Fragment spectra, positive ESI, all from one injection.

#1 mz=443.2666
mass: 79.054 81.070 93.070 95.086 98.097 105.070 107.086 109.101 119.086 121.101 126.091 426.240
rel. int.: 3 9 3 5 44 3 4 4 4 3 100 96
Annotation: Losses from the precursor: NH3 to 426.240. Low-mass fragments fit 126.091 C7H12NO+, 98.097 C6H12N+, 81.070 C6H9+. Candidate ion formulas, none certain: C27H36N2NaO2+ (100% of fragment height). It comes off at 639 s.

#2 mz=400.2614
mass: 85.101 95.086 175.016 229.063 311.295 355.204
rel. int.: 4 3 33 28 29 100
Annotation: Losses from the precursor: C2H7N to 355.204. Candidate ion formulas, none certain: C21H39NO4P+ (95% of fragment height). Assuming C21H39NO4P+: assigned ions: 355.204 C19H32O4P+, 229.063 C10H14O4P+, 175.016 C6H8O4P+. It comes off at 639 s.

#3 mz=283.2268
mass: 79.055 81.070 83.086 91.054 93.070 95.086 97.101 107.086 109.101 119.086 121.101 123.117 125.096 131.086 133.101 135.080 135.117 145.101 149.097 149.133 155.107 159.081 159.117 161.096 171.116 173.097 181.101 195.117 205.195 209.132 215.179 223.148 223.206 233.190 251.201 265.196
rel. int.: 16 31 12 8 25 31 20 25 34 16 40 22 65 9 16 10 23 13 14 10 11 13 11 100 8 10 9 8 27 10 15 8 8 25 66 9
assignment: [C6H7+] [C6H9+] [C6H11+] [C7H7+] [C7H9+] [C7H11+] [C7H13+] [C8H11+] [C8H13+] [C9H11+] [C9H13+] [C9H15+] [C8H13O+] [C10H11+] [C10H13+] [C9H11O+] [C10H15+] [C11H13+] [C10H13O+] [C11H17+] [C9H15O2+] - - - - - - - [C15H25+ (loss of C2H6O3)] - [C16H23+ (loss of CH8O3)] - [C15H27O+ (loss of C2H4O2)] [C16H25O+ (loss of CH6O2)] [C16H27O2+ (loss of CH4O)] -
Annotation: The ion is C17H31O3+. Likely class: Fatty Acyls. Confidence 1.00. It comes off at 642 s.

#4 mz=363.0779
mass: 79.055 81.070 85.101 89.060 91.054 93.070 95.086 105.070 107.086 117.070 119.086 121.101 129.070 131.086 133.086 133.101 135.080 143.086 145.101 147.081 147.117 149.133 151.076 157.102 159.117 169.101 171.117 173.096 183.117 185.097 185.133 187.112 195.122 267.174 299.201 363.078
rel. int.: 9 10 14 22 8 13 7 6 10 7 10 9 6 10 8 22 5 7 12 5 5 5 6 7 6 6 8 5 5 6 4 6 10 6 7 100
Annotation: Low-mass fragments fit 159.117 C12H15+, 157.102 C12H13+, 151.076 C9H11O2+, 149.133 C11H17+, 147.117 C11H15+, 145.101 C11H13+, 143.086 C11H11+, 135.080 C9H11O+, 133.101 C10H13+, 133.086 C6H13O3+, 131.086 C10H11+, 129.070 C10H9+, 121.101 C9H13+, 119.086 C9H11+, 117.070 C9H9+, 107.086 C8H11+, 105.070 C8H9+, 95.086 C7H11+, 93.070 C7H9+, 91.054 C7H7+, 89.060 C4H9O2+, 85.101 C6H13+, 81.070 C6H9+, 79.055 C6H7+. Possible markers: 133.086 (polyethylene glycol unit), 91.054 (benzyl or tropylium), 89.060 (polyethylene glycol unit). It comes off at 644 s.

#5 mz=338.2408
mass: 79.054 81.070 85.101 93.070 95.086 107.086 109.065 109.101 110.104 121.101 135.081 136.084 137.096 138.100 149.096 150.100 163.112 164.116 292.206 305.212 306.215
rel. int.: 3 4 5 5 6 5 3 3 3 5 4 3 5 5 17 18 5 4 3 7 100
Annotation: The ion is C20H33O4+. What was isolated is the M+1 isotope of that ion. It comes off at 645 s.

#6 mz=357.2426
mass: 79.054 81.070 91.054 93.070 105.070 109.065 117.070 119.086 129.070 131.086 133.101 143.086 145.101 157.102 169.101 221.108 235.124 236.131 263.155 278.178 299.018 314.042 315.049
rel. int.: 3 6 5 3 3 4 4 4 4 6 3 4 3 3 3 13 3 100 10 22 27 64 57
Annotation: Best ion formula, uncertain: C23H33O3+. A better scan would help confirm this. Some main peaks are unassigned, so the spectrum may be mixed. It comes off at 645 s.

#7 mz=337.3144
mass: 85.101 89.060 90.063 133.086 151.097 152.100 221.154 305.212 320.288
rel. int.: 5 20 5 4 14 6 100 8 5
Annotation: Low-mass fragments fit 89.060 C4H9O2+, 85.101 C6H13+. Possible markers: 89.060 (polyethylene glycol unit). It comes off at 646 s.

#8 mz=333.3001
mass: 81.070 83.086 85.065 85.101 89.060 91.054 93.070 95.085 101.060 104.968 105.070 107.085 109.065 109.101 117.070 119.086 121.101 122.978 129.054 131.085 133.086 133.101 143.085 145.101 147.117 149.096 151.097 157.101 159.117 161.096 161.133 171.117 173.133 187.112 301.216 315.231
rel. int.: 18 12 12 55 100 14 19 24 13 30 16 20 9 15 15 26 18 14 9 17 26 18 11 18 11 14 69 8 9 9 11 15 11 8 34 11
assignment: [C6H9+] [C6H11+] [C5H9O+] [C6H13+] - [C7H7+] [C7H9+] [C7H11+] [C5H9O2+] - [C8H9+] [C8H11+] [C7H9O+] [C8H13+] - [C9H11+] [C9H13+] - - - - [C10H13+] - - [C11H15+] - [C6H15O4+] - - - [C12H17+] - - - - -
Annotation: [M+H]+ of C19H40O4; a weak lead is 2-[2-(2-tridecoxyethoxy)ethoxy]ethanol, CCCCCCCCCCCCCOCCOCCOCCO or something close to it. Likely class: Organooxygen compounds. A better scan would help confirm this. Confidence 0.50. It comes off at 646 s.
Structure candidates for C19H40O4 [M+H]+, most likely first: 2-[2-(2-tridecoxyethoxy)ethoxy]ethanol, CCCCCCCCCCCCCOCCOCCOCCO, p=0.16; none of these, p=0.84

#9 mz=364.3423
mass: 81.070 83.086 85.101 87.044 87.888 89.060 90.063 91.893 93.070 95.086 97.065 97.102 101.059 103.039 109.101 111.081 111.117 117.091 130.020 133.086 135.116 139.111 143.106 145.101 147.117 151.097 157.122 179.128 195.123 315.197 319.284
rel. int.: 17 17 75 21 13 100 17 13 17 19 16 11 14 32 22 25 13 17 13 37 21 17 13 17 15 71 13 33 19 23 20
assignment: [C6H9+] [C6H11+] [C6H13+] [C4H7O2+] - - - - [C7H9+] [C7H11+] [C6H9O+] [C7H13+] [C5H9O2+] [C4H7O3+] [C8H13+] [C7H11O+] [C8H15+] [C6H13O2+] - - [C10H15+] [C9H15O+] [C8H15O2+] - [C11H15+] [C6H15O4+] [C9H17O2+] [C8H19O4+] - - [C18H39O4+ (loss of C2H7N)]
Annotation: Likely formula C20H42O4 ([M+NH4]+, ion C20H46NO4+). Confidence 0.84. It comes off at 648 s.
Structure candidates for C20H42O4 [M+NH4]+, most likely first: 2-[2-(2-tetradecoxyethoxy)ethoxy]ethanol, CCCCCCCCCCCCCCOCCOCCOCCO, p=0.45; none of these, p=0.55

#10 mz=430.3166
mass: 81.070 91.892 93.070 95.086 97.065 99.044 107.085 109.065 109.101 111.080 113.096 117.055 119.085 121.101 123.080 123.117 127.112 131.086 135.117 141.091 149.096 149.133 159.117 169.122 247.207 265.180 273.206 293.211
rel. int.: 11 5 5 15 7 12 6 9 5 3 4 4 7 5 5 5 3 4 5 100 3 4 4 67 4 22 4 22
assignment: [C6H9+] - [C7H9+] [C7H11+] [C6H9O+] [C5H7O2+] [C8H11+] [C7H9O+] [C8H13+] - [C7H13O+] - [C9H11+] [C9H13+] [C8H11O+] [C9H15+] - - [C10H15+] [C8H13O2+] - - - [C10H17O2+] - - [C15H29O4+] -
Annotation: Best ion formula, uncertain: C23H44NO6+. Another ion of the same compound would help confirm this. Confidence 0.79. It comes off at 649 s.

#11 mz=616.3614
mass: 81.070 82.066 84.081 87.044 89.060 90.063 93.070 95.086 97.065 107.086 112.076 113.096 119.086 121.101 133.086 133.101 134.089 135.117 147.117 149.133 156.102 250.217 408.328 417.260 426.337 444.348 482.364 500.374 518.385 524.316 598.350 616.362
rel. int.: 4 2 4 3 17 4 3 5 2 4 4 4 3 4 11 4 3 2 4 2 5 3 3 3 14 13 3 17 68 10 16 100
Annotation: Losses from the precursor: H2O to 598.350, H3PO4 to 518.385. Low-mass fragments fit 156.102 C8H14NO2+, 147.117 C11H15+, 133.101 C10H13+, 133.086 C6H13O3+, 121.101 C9H13+, 113.096 C7H13O+, 112.076 C6H10NO+, 107.086 C8H11+, 95.086 C7H11+, 89.060 C4H9O2+, 84.081 C5H10N+, 81.070 C6H9+. Possible markers: 133.086 (polyethylene glycol unit), 89.060 (polyethylene glycol unit). Candidate ion formulas, none certain: C33H55KNO7+ (91% of fragment height). It comes off at 651 s.

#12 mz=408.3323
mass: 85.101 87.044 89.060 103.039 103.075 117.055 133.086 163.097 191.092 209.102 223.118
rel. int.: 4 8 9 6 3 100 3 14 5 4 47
assignment: [C6H13+] [C4H7O2+] - [C4H7O3+] - [C5H9O3+] - [C7H15O4+] [C8H15O5+] - [C9H19O6+]
Annotation: Likely methyl 2-[2-[2-(2-dodecoxyethoxy)ethoxy]ethoxy]acetate, CCCCCCCCCCCCOCCOCCOCCOCC(=O)OC or a close isomer (C21H42O6, [M+NH4]+). Confidence 0.72. It comes off at 652 s.
Structure candidates for C21H42O6 [M+NH4]+, most likely first: methyl 2-[2-[2-(2-dodecoxyethoxy)ethoxy]ethoxy]acetate, CCCCCCCCCCCCOCCOCCOCCOCC(=O)OC, p=0.72; none of these, p=0.28

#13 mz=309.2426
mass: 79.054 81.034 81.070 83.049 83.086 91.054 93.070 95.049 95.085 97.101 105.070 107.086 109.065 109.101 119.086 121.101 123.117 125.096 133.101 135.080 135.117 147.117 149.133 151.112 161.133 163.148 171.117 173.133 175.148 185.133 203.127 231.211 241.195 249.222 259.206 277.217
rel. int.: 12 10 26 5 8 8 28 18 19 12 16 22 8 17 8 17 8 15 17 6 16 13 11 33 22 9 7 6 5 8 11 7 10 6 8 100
assignment: [C6H7+] [C5H5O+] [C6H9+] [C5H7O+] [C6H11+] [C7H7+] [C7H9+] [C6H7O+] [C7H11+] [C7H13+] [C8H9+] [C8H11+] [C7H9O+] [C8H13+] [C9H11+] [C9H13+] [C9H15+] [C8H13O+] [C10H13+] [C9H11O+] [C10H15+] [C11H15+] [C11H17+] [C10H15O+] [C12H17+] [C12H19+] - - [C13H19+] - - [C17H27+ (loss of C2H6O3)] [C18H25+ (loss of CH8O3)] [C17H29O+ (loss of C2H4O2)] [C18H27O+ (loss of CH6O2)] [C18H29O2+ (loss of CH4O)]
Annotation: Likely the lipid FA 18:3;O methyl ester (C19H32O3, [M+H]+). Confidence 0.75. It comes off at 653 s.

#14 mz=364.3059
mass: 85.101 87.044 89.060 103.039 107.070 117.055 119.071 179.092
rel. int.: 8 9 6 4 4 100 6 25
assignment: [C6H13+] [C4H7O2+] - [C4H7O3+] [C4H11O3+] [C5H9O3+] [C5H11O3+] [C7H15O5+]
Annotation: [M+NH4]+ of C19H38O5; a weak lead is methyl 2-[2-(2-dodecoxyethoxy)ethoxy]acetate, CCCCCCCCCCCCOCCOCCOCC(=O)OC or something close to it. Confidence 0.55. It comes off at 654 s.
Structure candidates for C19H38O5 [M+NH4]+, most likely first: methyl 2-[2-(2-dodecoxyethoxy)ethoxy]acetate, CCCCCCCCCCCCOCCOCCOCC(=O)OC, p=0.55; none of these, p=0.45

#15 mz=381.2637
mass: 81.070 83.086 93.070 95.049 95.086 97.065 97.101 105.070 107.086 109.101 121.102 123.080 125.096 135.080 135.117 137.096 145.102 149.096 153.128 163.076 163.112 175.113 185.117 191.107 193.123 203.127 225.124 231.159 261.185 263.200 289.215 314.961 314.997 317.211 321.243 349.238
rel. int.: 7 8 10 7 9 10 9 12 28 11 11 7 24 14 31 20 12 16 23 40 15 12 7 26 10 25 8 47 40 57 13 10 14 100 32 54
assignment: [C6H9+] [C6H11+] [C7H9+] [C6H7O+] [C7H11+] [C6H9O+] [C7H13+] [C8H9+] [C8H11+] [C8H13+] [C9H13+] [C8H11O+] [C8H13O+] [C9H11O+] [C10H15+] [C9H13O+] [C11H13+] [C10H13O+] [C10H17O+] [C10H11O2+] [C11H15O+] [C12H15O+] [C10H17O3+] [C12H15O2+] [C12H17O2+] [C10H19O4+] - [C12H23O4+] [C17H25O2+] [C17H27O2+] - - - [C20H29O3+ (loss of C2H8O2)] [C20H33O3+ (loss of C2H4O2)] [C21H33O4+ (loss of CH4O)]
Annotation: Likely formula C22H36O5 ([M+H]+, ion C22H37O5+). Confidence 0.88. It comes off at 655 s.

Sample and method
Source given for the study: Ocean Environmental Samples
MS platform: Q Exactive
Method: Q Exactive
Data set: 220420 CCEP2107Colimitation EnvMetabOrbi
Keywords: Ocean
Repository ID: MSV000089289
